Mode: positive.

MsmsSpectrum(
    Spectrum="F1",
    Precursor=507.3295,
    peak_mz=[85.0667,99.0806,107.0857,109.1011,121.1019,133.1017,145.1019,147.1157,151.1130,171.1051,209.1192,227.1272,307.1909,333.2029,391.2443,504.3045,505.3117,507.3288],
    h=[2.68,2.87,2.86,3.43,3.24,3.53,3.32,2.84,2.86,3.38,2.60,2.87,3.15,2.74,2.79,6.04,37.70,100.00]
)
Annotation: Ion formula probably C27H48NaO7+. A better scan would help confirm this. RT 462 s.

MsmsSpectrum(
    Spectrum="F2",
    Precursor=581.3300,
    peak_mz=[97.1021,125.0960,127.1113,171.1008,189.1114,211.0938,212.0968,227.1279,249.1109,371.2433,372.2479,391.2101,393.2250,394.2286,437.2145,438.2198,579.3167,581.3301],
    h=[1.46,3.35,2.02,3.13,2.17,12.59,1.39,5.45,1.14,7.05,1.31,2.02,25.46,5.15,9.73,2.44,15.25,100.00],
    ion=["C7H13+","","C8H15O+","C9H15O3+","C9H17O4+","C9H16NaO4+","","C12H19O4+","","","","C20H32NaO6+","","","C21H34NaO8+","","","C29H50NaO10+ precursor"]
)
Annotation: Ion formula probably C29H50NaO10+. RT 454 s.

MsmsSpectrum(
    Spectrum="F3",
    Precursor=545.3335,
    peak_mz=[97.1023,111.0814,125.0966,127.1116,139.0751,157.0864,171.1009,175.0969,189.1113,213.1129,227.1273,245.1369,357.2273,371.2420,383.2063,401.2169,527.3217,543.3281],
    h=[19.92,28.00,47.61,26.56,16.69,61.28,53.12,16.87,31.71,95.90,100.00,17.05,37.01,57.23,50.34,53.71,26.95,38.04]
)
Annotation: Losses from the precursor: H2O to 527.3217. Ranked ion formulas (unconfirmed): C28H49O10+ (score 0.69, explains 92%). Top candidate: [M+H]+ of C28H48O10. Under C28H49O10+: fragment formulas: 527.3217 C28H47O9+, 401.2169 C20H33O8+, 383.2063 C20H31O7+, 371.2420 C20H35O6+, 357.2273 C19H33O6+, 245.1369 C12H21O5+, 227.1273 C12H19O4+, 213.1129 C11H17O4+, 189.1113 C9H17O4+, 175.0969 C8H15O4+, 171.1009 C9H15O3+, 157.0864 C8H13O3+, 139.0751 C8H11O2+, 127.1116 C8H15O+, 111.0814 C7H11O+, 97.1023 C7H13+. RT 444 s.

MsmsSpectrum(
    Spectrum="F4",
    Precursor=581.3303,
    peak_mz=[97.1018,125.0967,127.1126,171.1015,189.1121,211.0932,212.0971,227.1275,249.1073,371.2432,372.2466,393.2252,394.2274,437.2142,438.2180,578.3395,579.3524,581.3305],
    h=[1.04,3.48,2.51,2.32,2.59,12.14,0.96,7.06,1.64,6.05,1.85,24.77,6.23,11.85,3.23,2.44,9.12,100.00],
    ion=["C7H13+","","C8H15O+","C9H15O3+","C9H17O4+","C9H16NaO4+","","C12H19O4+","","","","","","C21H34NaO8+","","","","C29H50NaO10+ precursor"]
)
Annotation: Ion formula probably C29H50NaO10+. RT 456 s.

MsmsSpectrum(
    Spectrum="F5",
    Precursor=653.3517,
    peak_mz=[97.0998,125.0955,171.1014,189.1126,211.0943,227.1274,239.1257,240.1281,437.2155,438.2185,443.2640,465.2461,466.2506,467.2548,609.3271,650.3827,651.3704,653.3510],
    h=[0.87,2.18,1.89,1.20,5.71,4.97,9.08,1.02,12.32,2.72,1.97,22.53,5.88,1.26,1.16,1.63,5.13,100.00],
    ion=["","","C9H15O3+","C9H17O4+","C9H16NaO4+","C12H19O4+","C11H20NaO4+","","","","","","","","","","","C32H54NaO12+ precursor"]
)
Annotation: Ion formula probably C32H54NaO12+. Estimated probability 0.57. RT 435 s.

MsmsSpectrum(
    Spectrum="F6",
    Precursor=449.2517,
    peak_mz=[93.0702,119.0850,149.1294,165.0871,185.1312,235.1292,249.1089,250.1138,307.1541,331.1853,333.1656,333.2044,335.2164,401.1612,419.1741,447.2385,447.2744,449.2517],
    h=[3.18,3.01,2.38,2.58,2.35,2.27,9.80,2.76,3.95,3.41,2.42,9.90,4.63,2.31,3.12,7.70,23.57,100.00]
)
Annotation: Ion formula probably C23H38NaO7+. RT 434 s.

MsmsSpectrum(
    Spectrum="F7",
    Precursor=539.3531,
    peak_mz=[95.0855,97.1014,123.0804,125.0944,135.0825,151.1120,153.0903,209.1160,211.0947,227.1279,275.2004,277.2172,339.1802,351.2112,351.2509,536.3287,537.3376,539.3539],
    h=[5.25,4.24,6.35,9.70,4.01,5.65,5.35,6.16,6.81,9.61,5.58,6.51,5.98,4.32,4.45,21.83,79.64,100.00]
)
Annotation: Fragments with one fitting formula: 97.1014 C7H13+, 95.0855 C7H11+. RT 449 s.

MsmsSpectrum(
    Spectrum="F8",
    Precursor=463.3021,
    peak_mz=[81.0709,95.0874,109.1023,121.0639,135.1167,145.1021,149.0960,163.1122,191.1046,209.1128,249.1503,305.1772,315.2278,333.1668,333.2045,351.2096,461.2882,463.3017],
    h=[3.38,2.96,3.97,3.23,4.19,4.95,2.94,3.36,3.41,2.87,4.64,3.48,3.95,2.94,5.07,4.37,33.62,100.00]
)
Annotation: Fragments with one fitting formula: 145.1021 C11H13+, 135.1167 C10H15+, 109.1023 C8H13+, 81.0709 C6H9+. RT 463 s.

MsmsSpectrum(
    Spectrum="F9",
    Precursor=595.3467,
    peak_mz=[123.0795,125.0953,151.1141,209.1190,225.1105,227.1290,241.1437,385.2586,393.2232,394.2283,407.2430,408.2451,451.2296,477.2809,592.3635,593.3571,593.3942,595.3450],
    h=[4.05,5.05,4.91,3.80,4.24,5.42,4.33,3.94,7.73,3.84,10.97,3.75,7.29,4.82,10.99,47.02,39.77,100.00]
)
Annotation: No confident match or formula. RT 467 s.

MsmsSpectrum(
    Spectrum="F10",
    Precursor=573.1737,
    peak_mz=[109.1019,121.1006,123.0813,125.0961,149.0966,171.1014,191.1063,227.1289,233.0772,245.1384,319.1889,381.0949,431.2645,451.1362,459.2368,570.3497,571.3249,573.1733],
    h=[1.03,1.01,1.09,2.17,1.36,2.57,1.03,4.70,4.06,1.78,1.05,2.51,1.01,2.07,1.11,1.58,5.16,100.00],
    ion=["C8H13+","C9H13+","C8H11O+","","C10H13O+","C9H15O3+","C12H15O2+","C12H19O4+","C11H14NaO4+","C12H21O5+","","","","","","","","C30H30NaO10+ precursor"]
)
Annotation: Likely formula C30H30O10 ([M+Na]+, ion C30H30NaO10+). Likely class: Benzene and substituted derivatives. Another ion of the same compound would help confirm this. Estimated probability 0.82. RT 435 s.

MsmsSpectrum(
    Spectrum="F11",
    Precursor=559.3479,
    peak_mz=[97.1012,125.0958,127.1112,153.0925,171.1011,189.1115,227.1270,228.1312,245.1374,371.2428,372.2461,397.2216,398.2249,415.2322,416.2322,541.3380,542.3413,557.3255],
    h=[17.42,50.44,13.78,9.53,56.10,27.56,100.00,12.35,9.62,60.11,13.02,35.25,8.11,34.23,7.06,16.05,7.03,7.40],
    ion=["C7H13+","","C8H15O+","","C9H15O3+","C9H17O4+","C12H19O4+","","C12H21O5+","C20H35O6+","","C21H33O7+","","C21H35O8+","","C29H49O9+ (loss of H2O)","",""]
)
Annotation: Ion formula probably C29H51O10+. RT 456 s.

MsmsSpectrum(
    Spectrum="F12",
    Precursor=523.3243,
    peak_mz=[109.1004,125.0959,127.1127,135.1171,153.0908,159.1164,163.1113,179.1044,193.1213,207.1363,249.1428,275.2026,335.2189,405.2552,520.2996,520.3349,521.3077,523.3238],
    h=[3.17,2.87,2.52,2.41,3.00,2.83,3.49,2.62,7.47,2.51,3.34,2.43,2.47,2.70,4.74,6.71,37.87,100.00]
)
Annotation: Fragments with one fitting formula: 159.1164 C12H15+, 135.1171 C10H15+, 127.1127 C8H15O+. RT 447 s.

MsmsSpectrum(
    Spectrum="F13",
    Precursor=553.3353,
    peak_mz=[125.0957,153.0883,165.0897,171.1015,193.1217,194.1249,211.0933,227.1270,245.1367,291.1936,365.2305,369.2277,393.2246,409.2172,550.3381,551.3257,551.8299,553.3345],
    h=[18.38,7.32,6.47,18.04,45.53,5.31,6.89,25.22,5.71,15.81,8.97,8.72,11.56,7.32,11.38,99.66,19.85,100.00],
    ion=["","C7H14NaO2+","","C9H15O3+","C12H17O2+","","C9H16NaO4+","","","","","","C20H34NaO6+","C20H34NaO7+","","","","C28H50NaO9+ precursor"]
)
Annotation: Ion formula probably C28H50NaO9+. Estimated probability 0.74. RT 451 s.

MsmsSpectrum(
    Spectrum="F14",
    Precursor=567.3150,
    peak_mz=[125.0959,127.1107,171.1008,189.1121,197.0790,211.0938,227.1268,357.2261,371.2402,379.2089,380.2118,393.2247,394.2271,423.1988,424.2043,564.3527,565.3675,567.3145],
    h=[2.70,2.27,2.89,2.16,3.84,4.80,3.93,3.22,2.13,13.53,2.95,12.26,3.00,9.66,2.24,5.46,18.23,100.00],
    ion=["","C8H15O+","C9H15O3+","C9H17O4+","C8H14NaO4+","C9H16NaO4+","","","","","","","","C20H32NaO8+","","","","C28H48NaO10+ precursor"]
)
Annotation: Ion formula probably C28H48NaO10+. Estimated probability 0.68. RT 442 s.

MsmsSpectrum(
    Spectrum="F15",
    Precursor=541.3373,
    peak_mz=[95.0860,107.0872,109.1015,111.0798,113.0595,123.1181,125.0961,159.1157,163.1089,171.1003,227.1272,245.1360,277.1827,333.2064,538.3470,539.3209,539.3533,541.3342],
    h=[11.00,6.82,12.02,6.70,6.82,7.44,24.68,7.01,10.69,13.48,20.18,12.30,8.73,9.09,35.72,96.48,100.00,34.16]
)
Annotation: Composition C29H49O9+; not identified further. Another ion of the same compound would help confirm this. RT 457 s.

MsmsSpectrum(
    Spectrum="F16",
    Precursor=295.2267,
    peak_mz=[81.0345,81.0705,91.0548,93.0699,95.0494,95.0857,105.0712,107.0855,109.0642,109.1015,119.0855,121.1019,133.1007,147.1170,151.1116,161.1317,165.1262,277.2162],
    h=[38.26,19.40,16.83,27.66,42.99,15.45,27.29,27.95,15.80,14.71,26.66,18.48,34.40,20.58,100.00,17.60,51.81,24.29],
    ion=["C5H5O+","C6H9+","C7H7+","C7H9+","C6H7O+","C7H11+","","C8H11+","C7H9O+","C8H13+","C9H11+","C9H13+","C10H13+","C11H15+","C10H15O+","C12H17+","C11H17O+","C18H29O2+ (loss of H2O)"]
)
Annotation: A weak lead: FA 18:3;O, C18H30O3, [M+H]+. Estimated probability 0.51. RT 440 s.

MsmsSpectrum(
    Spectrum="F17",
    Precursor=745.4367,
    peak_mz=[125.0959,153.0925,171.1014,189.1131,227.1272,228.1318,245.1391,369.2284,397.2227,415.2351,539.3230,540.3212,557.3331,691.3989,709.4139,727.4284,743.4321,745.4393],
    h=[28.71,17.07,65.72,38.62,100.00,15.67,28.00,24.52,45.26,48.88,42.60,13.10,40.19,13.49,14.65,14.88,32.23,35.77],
    ion=["","","C9H15O3+","C9H17O4+","C12H19O4+","","C12H21O5+","C20H33O6+","C21H33O7+","C21H35O8+","C29H47O9+","","C29H49O10+","","C38H61O12+ (loss of 2 H2O)","C38H63O13+ (loss of H2O)","",""]
)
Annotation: Ion formula probably C38H65O14+. Estimated probability 0.50. RT 434 s.

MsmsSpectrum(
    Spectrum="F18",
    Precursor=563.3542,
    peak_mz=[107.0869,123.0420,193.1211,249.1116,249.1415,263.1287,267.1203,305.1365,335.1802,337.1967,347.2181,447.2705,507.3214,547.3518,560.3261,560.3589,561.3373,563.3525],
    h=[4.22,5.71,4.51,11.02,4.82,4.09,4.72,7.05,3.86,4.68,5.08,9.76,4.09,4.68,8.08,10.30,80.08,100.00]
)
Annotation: Ion formula probably C30H52NaO8+. A better scan would help confirm this. RT 461 s.

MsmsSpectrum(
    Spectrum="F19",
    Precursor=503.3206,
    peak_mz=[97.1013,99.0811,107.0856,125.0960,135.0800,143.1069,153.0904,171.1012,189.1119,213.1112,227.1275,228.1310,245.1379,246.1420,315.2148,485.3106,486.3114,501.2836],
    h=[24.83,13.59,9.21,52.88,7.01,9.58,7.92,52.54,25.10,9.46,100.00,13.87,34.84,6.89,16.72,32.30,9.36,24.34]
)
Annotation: Losses from the precursor: H2O to 485.3106. Ranked ion formulas (unconfirmed): C26H47O9+ (score 0.90, explains 84%). Top candidate: [M+H]+ of C26H46O9. Under C26H47O9+: fragment formulas: 485.3106 C26H45O8+, 315.2148 C17H31O5+, 245.1379 C12H21O5+, 227.1275 C12H19O4+, 213.1112 C11H17O4+, 189.1119 C9H17O4+, 171.1012 C9H15O3+, 153.0904 C9H13O2+, 143.1069 C8H15O2+, 135.0800 C9H11O+, 107.0856 C8H11+, 99.0811 C6H11O+, 97.1013 C7H13+. RT 437 s.

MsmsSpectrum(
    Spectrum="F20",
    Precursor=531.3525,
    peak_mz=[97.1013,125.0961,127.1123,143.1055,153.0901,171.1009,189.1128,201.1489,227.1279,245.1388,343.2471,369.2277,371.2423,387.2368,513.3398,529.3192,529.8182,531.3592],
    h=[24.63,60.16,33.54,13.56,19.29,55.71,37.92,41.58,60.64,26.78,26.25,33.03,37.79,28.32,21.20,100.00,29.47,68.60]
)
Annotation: Losses from the precursor: H2O to 513.3398. Fragments with one fitting formula: 97.1013 C7H13+. RT 453 s.

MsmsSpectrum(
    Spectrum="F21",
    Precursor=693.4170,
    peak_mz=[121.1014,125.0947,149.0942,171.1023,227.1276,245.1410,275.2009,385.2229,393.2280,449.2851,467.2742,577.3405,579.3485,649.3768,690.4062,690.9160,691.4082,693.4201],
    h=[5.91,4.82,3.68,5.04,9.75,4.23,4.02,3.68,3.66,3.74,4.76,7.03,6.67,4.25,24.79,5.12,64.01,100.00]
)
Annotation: Fragments with one fitting formula: 121.1014 C9H13+. RT 464 s.

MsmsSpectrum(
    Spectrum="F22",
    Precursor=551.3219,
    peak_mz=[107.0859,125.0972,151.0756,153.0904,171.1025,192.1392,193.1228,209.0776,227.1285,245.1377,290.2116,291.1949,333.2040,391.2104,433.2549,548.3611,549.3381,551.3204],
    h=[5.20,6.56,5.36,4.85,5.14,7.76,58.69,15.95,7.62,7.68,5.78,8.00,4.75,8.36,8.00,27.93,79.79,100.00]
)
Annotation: Fragments with one fitting formula: 107.0859 C8H11+. RT 445 s.

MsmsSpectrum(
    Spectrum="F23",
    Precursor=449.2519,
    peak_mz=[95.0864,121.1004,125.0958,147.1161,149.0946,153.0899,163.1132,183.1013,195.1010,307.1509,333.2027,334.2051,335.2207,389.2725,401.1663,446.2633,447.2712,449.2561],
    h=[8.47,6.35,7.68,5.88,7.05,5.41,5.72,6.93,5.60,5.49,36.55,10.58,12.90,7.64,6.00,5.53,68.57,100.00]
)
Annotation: Fragments with one fitting formula: 95.0864 C7H11+. RT 436 s.

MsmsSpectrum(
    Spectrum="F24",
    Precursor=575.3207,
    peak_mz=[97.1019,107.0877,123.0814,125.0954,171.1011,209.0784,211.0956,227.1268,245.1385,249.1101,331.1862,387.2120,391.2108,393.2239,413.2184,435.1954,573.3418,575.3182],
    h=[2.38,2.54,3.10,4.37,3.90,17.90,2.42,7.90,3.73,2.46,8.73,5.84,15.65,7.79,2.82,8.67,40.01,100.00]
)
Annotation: Fragments with one fitting formula: 123.0814 C8H11O+, 97.1019 C7H13+. RT 450 s.

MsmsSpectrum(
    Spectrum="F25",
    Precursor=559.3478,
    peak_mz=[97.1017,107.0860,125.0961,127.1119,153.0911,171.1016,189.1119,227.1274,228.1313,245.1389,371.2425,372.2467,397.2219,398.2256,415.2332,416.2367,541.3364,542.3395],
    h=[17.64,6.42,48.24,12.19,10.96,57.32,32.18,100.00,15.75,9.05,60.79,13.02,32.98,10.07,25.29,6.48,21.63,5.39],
    ion=["C7H13+","C8H11+","","C8H15O+","C9H13O2+","C9H15O3+","C9H17O4+","C12H19O4+","","C12H21O5+","C20H35O6+","","C21H33O7+","","C21H35O8+","","C29H49O9+ (loss of H2O)",""]
)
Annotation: Ion formula probably C29H51O10+. RT 455 s.

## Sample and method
Sample origin: Homo sapiens
Instrument: maXis
Study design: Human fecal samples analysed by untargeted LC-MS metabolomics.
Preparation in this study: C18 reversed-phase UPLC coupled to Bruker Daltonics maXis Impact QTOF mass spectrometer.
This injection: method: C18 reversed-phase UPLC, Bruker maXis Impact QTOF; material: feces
Dataset: ONR - Human- QTOF
Keywords: human, fecal
Accession: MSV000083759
